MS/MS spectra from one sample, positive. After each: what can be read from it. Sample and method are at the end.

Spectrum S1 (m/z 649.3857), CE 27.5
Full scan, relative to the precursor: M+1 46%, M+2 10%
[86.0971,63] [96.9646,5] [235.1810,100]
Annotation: Small ions: 86.0971 C5H12N+. Formula candidates: C38H53N2O7+ 0.39. RT = 1.1 min

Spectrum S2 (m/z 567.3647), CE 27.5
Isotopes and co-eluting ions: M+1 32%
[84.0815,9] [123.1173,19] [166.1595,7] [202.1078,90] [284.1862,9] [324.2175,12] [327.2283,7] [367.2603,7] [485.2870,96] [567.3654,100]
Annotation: Ion C30H51N2O8+, likely [M+H]+ of C30H50N2O8; structure open. Estimated probability 0.74. RT = 1.2 min.
Peak formulas, by exact mass: m/z 84.0815 C5H10N+ | m/z 123.1173 C9H15+ | m/z 166.1595 C11H20N+ | m/z 202.1078 C9H16NO4+ | m/z 284.1862 C15H26NO4+ | m/z 324.2175 C18H30NO4+ | m/z 327.2283 C17H31N2O4+ | m/z 367.2603 C20H35N2O4+ | m/z 485.2870 C24H41N2O8+ (C6H10 lost) | m/z 567.3654 C30H51N2O8+ (precursor)

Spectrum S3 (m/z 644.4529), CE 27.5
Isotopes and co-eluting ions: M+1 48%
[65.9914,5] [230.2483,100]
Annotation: Formula candidates: C38H62NO7+ 0.76. RT = 1.2 min

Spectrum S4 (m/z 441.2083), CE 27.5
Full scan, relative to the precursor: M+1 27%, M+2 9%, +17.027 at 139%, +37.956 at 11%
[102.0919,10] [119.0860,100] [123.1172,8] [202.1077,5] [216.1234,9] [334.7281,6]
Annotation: Small ions: 123.1172 C9H15+, 119.0860 C9H11+, 102.0919 C5H12NO+. Formula candidates: C17H33N2O11+ 0.50. RT = 1.2 min

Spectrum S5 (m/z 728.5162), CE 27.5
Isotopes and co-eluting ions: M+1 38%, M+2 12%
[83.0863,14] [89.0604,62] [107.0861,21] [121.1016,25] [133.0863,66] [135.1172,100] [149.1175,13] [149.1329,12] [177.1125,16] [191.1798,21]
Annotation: Ion formula probably C36H74NO13+. This spectrum alone may not be enough to confirm it. Estimated probability 0.81. RT = 1.2 min.
Chance of each structure for C36H70O13 [M+NH4]+: CCCCCCCCCC(=O)OCCOCCOCCOCCOCCOCCOCCOCCOCCOCCOC(=O)CCCCC: 0.12 | CCCCC(CC)C(=O)OCCOCCOCCOCCOCCOCCOCCOCCOCCOCCOC(=O)C(CC)CCCC: 0.08 | CCCCCCCC(=O)OCCOCCOCCOCCOCCOCCOCCOCCOCCOCCOC(=O)C(CC)CCCC: 0.04 | something else: 0.76
Peak formulas, by exact mass: m/z 83.0863 C6H11+ | m/z 89.0604 C4H9O2+ | m/z 107.0861 C8H11+ | m/z 121.1016 C9H13+ | m/z 133.0863 C6H13O3+ | m/z 135.1172 C10H15+ | m/z 149.1175 C7H17O3+ | m/z 149.1329 C11H17+ | m/z 177.1125 C8H17O4+ | m/z 191.1798 C14H23+

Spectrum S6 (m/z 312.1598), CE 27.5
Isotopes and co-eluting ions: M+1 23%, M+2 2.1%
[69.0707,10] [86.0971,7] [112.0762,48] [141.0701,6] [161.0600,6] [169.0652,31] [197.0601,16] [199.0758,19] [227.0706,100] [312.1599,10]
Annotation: [M+H]+ of C19H21NO3, probably Piperettine, O=C(C=CC=CC=Cc1ccc2c(c1)OCO2)N1CCCCC1. Likely class: Benzodioxoles. Estimated probability 0.72. RT = 1.2 min.
Chance of each structure for C19H21NO3 [M+H]+: Piperettine, O=C(C=CC=CC=Cc1ccc2c(c1)OCO2)N1CCCCC1: 0.72 | something else: 0.28
Peak formulas, by exact mass: m/z 69.0707 C5H9+ | m/z 86.0971 C5H12N+ | m/z 112.0762 C6H10NO+ | m/z 141.0701 C11H9+ (C8H13NO3 lost) | m/z 161.0600 C10H9O2+ (C9H13NO lost) | m/z 169.0652 C12H9O+ (C7H13NO2 lost) | m/z 197.0601 C13H9O2+ (C6H13NO lost) | m/z 199.0758 C13H11O2+ (C6H11NO lost) | m/z 227.0706 C14H11O3+ (C5H11N lost) | m/z 312.1599 C19H22NO3+ (precursor)

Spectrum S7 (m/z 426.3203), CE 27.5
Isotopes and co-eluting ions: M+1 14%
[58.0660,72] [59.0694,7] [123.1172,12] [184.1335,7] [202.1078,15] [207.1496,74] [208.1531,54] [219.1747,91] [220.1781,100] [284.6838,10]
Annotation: Ion formula C27H41N2O2+; adduct and structure open. The selected precursor is its M+1 isotope peak. Estimated probability 0.97. RT = 1.2 min

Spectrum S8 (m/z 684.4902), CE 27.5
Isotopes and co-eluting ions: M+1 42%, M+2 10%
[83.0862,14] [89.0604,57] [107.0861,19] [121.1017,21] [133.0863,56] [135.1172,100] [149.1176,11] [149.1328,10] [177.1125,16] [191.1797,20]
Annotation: Ion C34H70NO12+, likely [M+NH4]+ of C34H66O12; structure open. Estimated probability 0.70. RT = 1.2 min.
Chance of each structure for C34H66O12 [M+NH4]+: CC(C)CC(C)(C#CC(C)(CC(C)C)OCCOCCOCCOCCOCCO)OCCOCCOCCOCCOCCO: 0.35 | something else: 0.65
Peak formulas, by exact mass: m/z 83.0862 C6H11+ | m/z 89.0604 C4H9O2+ | m/z 107.0861 C8H11+ | m/z 121.1017 C9H13+ | m/z 133.0863 C6H13O3+ | m/z 135.1172 C10H15+ | m/z 149.1176 C7H17O3+ | m/z 149.1328 C11H17+ | m/z 177.1125 C8H17O4+ | m/z 191.1797 C14H23+

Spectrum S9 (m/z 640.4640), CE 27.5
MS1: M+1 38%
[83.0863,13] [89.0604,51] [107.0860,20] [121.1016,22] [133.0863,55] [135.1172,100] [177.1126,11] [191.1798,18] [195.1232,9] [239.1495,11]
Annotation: Ion formula probably C32H66NO11+. This spectrum alone may not be enough to confirm it. Estimated probability 0.79. RT = 1.2 min.
Peak formulas, by exact mass: m/z 83.0863 C6H11+ | m/z 89.0604 C4H9O2+ | m/z 107.0860 C8H11+ | m/z 121.1016 C9H13+ | m/z 133.0863 C6H13O3+ | m/z 135.1172 C10H15+ | m/z 177.1126 C8H17O4+ | m/z 191.1798 C14H23+ | m/z 195.1232 C8H19O5+ | m/z 239.1495 C10H23O6+

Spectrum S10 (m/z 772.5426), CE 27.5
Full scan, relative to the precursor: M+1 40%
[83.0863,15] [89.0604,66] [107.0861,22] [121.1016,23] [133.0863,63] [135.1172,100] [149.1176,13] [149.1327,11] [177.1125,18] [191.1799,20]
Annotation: Ion formula probably C38H78NO14+. This spectrum alone may not be enough to confirm it. Estimated probability 0.80. RT = 1.2 min.
Peak formulas, by exact mass: m/z 83.0863 C6H11+ | m/z 89.0604 C4H9O2+ | m/z 107.0861 C8H11+ | m/z 121.1016 C9H13+ | m/z 133.0863 C6H13O3+ | m/z 135.1172 C10H15+ | m/z 149.1176 C7H17O3+ | m/z 149.1327 C11H17+ | m/z 177.1125 C8H17O4+ | m/z 191.1799 C14H23+

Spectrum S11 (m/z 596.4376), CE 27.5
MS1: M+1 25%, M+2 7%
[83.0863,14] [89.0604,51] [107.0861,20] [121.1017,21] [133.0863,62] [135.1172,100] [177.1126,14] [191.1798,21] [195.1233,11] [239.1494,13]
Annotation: Ion formula probably C30H62NO10+. Estimated probability 0.52. RT = 1.2 min.
Peak formulas, by exact mass: m/z 83.0863 C6H11+ | m/z 89.0604 C4H9O2+ | m/z 107.0861 C8H11+ | m/z 121.1017 C9H13+ | m/z 133.0863 C6H13O3+ | m/z 135.1172 C10H15+ | m/z 177.1126 C8H17O4+ | m/z 191.1798 C14H23+ | m/z 195.1233 C8H19O5+ | m/z 239.1494 C10H23O6+

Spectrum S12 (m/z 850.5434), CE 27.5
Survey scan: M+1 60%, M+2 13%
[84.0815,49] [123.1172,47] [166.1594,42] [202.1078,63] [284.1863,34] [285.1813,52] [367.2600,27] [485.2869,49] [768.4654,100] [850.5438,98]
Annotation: Small ions: 166.1594 C11H20N+, 123.1172 C9H15+. RT = 1.2 min

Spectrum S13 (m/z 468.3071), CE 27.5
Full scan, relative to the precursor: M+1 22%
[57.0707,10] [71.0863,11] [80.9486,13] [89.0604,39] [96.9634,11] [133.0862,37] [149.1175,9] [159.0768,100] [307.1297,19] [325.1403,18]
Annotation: Ion formula probably C24H42N3O6+. This spectrum alone may not be enough to confirm it. Estimated probability 0.53. RT = 1.2 min.
Peak formulas, by exact mass: m/z 57.0707 C4H9+ | m/z 71.0863 C5H11+ | m/z 149.1175 C7H17O3+ | m/z 159.0768 C6H11N2O3+ | m/z 325.1403 C15H21N2O6+ (C9H21N lost)

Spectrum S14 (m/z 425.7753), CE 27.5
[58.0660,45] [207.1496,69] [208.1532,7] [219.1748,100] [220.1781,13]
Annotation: Reads as multiply charged ion. Another ion of the same compound would help confirm this. Estimated probability 0.90. The spectrum may be mixed. RT = 1.2 min

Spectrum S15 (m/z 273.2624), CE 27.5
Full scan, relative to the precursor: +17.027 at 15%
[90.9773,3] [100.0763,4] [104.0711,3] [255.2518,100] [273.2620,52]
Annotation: Ion formula C16H34NO2+; adduct and structure open. The selected precursor is its M+1 isotope peak. RT = 1.2 min

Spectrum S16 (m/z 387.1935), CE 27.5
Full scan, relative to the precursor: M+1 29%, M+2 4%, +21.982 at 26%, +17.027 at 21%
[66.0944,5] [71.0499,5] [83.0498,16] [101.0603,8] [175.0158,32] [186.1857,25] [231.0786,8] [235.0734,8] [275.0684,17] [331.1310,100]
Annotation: Ion formula probably C21H27N2O5+. A better scan would help confirm this. RT = 1.3 min

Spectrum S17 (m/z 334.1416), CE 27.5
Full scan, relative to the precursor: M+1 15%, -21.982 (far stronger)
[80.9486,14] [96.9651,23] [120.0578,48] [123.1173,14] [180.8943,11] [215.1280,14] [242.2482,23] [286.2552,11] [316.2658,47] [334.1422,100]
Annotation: Ion formula C19H21NNaO3+; adduct and structure open. Another ion of the same compound would help confirm this. RT = 1.3 min

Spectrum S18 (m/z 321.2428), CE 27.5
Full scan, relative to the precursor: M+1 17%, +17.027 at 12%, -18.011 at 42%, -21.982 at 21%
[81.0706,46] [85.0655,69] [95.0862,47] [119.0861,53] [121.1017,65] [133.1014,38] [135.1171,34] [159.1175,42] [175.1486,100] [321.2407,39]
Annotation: Ion C20H33O3+, likely [M+H]+ of C20H32O3; structure open. Estimated probability 0.74. RT = 1.3 min.
Peak formulas, by exact mass: m/z 81.0706 C6H9+ | m/z 85.0655 C5H9O+ | m/z 95.0862 C7H11+ | m/z 119.0861 C9H11+ | m/z 121.1017 C9H13+ | m/z 133.1014 C10H13+ (C10H20O3 lost) | m/z 135.1171 C10H15+ (C10H18O3 lost) | m/z 159.1175 C12H15+ (C8H18O3 lost) | m/z 175.1486 C13H19+ (C7H14O3 lost) | m/z 321.2407 C20H33O3+ (precursor)

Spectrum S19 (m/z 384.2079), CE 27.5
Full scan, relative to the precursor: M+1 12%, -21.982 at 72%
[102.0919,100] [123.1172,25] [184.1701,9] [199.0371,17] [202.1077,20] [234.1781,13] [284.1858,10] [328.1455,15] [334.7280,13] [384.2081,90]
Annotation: Ion formula C18H32NaO7+; adduct and structure open. The selected precursor is its M+1 isotope peak. RT = 1.3 min

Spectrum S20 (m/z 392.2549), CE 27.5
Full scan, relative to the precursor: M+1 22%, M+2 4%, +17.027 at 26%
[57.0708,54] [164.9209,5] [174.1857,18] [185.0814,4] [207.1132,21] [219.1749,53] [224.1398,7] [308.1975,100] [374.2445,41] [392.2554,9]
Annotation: Ion C21H34N3O4+, likely [M+H]+ of C21H33N3O4; structure open. A better scan would help confirm this. Estimated probability 0.70. RT = 1.3 min.
Chance of each structure for C21H33N3O4 [M+H]+: CC(C)(C)C(=O)Nc1cc(NC(=O)C(C)(C)C)c(O)c(NC(=O)C(C)(C)C)c1 (in silico): 0.12 | something else: 0.88
Peak formulas, by exact mass: m/z 57.0708 C4H9+ | m/z 174.1857 C10H24NO+ | m/z 185.0814 C9H13O4+ | m/z 207.1132 C11H15N2O2+ (C10H19NO2 lost) | m/z 219.1749 C15H23O+ (C6H11N3O3 lost) | m/z 224.1398 C11H18N3O2+ (C10H16O2 lost) | m/z 308.1975 C16H26N3O3+ (C5H8O lost) | m/z 374.2445 C21H32N3O3+ (H2O lost) | m/z 392.2554 C21H34N3O4+ (precursor)

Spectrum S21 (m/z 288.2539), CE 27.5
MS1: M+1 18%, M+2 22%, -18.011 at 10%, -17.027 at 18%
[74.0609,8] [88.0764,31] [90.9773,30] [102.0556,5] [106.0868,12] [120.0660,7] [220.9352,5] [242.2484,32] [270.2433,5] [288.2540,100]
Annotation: Tentatively CCCCCCCCCCCCCNC(CO)C(=O)O or a related isomer (C16H33NO3, [M+H]+). Estimated probability 0.61. RT = 1.3 min.
Peak formulas, by exact mass: m/z 74.0609 C3H8NO+ | m/z 88.0764 C4H10NO+ | m/z 102.0556 C4H8NO2+ (C12H26O lost) | m/z 106.0868 C4H12NO2+ (C12H22O lost) | m/z 120.0660 C4H10NO3+ (C12H24 lost) | m/z 242.2484 C15H32NO+ (CH2O2 lost) | m/z 270.2433 C16H32NO2+ (H2O lost) | m/z 288.2540 C16H34NO3+ (precursor)

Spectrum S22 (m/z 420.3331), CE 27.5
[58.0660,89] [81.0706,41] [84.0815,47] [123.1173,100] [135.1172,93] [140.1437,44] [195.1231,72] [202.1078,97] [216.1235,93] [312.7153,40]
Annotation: Formula candidates: C22H46NO6+ 0.78. Under C22H46NO6+: peaks explained: 216.1235 C10H18NO4+, 202.1078 C9H16NO4+, 195.1231 C8H19O5+, 135.1172 C10H15+, 123.1173 C9H15+, 81.0706 C6H9+. The spectrum may be mixed. RT = 1.3 min

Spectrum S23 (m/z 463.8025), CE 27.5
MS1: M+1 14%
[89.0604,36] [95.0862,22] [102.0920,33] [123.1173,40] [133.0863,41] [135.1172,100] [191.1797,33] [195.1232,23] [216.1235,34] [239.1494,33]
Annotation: Small ions: 135.1172 C10H15+, 133.0863 C6H13O3+, 123.1173 C9H15+, 102.0920 C5H12NO+, 95.0862 C7H11+, 89.0604 C4H9O2+. RT = 1.3 min

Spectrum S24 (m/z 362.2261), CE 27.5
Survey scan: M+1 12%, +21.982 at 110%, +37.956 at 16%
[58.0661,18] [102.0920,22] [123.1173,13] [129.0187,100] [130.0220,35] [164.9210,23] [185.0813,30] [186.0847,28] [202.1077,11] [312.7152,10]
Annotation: [M+H]+ of C18H32O7, probably Tributyl citrate, CCCCOC(=O)CC(O)(CC(=O)OCCCC)C(=O)OCCCC. The selected precursor is its M+1 isotope peak. Estimated probability 0.77. RT = 1.3 min

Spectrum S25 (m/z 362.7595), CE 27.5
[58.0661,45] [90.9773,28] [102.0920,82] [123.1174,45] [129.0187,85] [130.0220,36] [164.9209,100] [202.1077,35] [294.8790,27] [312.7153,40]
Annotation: Small ions: 129.0187 C5H5O4+, 123.1174 C9H15+, 102.0920 C5H12NO+. RT = 1.3 min

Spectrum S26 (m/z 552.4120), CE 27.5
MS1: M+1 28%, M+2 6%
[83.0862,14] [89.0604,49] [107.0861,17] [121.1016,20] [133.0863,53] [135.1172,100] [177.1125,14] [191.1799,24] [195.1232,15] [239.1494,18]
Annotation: Ion formula probably C28H58NO9+. Estimated probability 0.64. RT = 1.4 min.
Peak formulas, by exact mass: m/z 83.0862 C6H11+ | m/z 89.0604 C4H9O2+ | m/z 107.0861 C8H11+ | m/z 121.1016 C9H13+ | m/z 133.0863 C6H13O3+ | m/z 135.1172 C10H15+ | m/z 177.1125 C8H17O4+ | m/z 191.1799 C14H23+ | m/z 195.1232 C8H19O5+ | m/z 239.1494 C10H23O6+

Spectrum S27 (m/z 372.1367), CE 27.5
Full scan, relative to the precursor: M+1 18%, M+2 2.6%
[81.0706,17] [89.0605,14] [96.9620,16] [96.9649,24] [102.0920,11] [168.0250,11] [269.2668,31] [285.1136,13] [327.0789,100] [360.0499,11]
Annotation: Mass differences fit C2H7N to 327.0789. Small ions: 102.0920 C5H12NO+, 81.0706 C6H9+. RT = 1.4 min

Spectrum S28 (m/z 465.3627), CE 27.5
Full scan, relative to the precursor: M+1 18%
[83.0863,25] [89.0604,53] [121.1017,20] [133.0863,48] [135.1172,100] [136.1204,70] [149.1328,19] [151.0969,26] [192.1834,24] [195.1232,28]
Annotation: Small ions: 151.0969 C6H15O4+, 149.1328 C11H17+, 135.1172 C10H15+, 133.0863 C6H13O3+, 121.1017 C9H13+, 89.0604 C4H9O2+. RT = 1.4 min

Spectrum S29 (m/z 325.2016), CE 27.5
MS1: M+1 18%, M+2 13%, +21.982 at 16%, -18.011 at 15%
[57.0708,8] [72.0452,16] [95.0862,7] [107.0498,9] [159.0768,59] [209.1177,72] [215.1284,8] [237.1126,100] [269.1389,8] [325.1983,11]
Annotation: Ion C18H29O5+, likely [M+H]+ of C18H28O5; structure open. A better scan would help confirm this. Estimated probability 0.78. RT = 1.4 min.
Peak formulas, by exact mass: m/z 57.0708 C4H9+ | m/z 95.0862 C7H11+ | m/z 107.0498 C7H7O+ | m/z 209.1177 C12H17O3+ (C6H12O2 lost) | m/z 215.1284 C11H19O4+ (C7H10O lost) | m/z 237.1126 C13H17O4+ (C5H12O lost) | m/z 269.1389 C14H21O5+ (C4H8 lost) | m/z 325.1983 C18H29O5+ (precursor)

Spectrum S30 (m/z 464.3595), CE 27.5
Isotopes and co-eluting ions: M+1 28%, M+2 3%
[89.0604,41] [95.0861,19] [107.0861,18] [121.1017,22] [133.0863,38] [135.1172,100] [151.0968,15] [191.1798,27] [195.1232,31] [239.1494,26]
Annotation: Ion formula probably C24H50NO7+. This spectrum alone may not be enough to confirm it. Estimated probability 0.81. RT = 1.4 min.
Chance of each structure for C24H46O7 [M+NH4]+: Tetraethylene glycol di(2-ethylhexanoate), CCCCC(CC)C(=O)OCCOCCOCCOCCOC(=O)C(CC)CCCC: 0.48 | 2-[2-[2-(2-octanoyloxyethoxy)ethoxy]ethoxy]ethyl octanoate, CCCCCCCC(=O)OCCOCCOCCOCCOC(=O)CCCCCCC: 0.03 | something else: 0.49
Peak formulas, by exact mass: m/z 95.0861 C7H11+ | m/z 107.0861 C8H11+ | m/z 121.1017 C9H13+ | m/z 135.1172 C10H15+ | m/z 151.0968 C6H15O4+ | m/z 191.1798 C14H23+ | m/z 195.1232 C8H19O5+ | m/z 239.1494 C10H23O6+

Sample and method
Sample origin: Homo sapiens
Mass spectrometer: Thermo Q Exactive Orbitrap
Sample: material: adipose tissue; extract: acetonitrile phase (polar lipids); clinical group: healthy; extraction phase: ACN; chromatography: Reversed phase; Thermo Accucore C18 (150 x 2.1mm,2.6um)
Dataset: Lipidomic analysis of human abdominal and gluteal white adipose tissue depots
